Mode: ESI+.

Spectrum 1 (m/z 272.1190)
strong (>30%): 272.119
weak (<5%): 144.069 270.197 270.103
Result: Ion formula probably C18H14N3+. tR 727 s.

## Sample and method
Sample origin: Homo sapiens
Acquired on: Q Exactive
Study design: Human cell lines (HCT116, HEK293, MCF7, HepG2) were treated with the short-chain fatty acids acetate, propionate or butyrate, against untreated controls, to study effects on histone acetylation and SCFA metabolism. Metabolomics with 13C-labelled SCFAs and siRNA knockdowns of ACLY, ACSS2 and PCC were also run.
Material: cultured cells
Study: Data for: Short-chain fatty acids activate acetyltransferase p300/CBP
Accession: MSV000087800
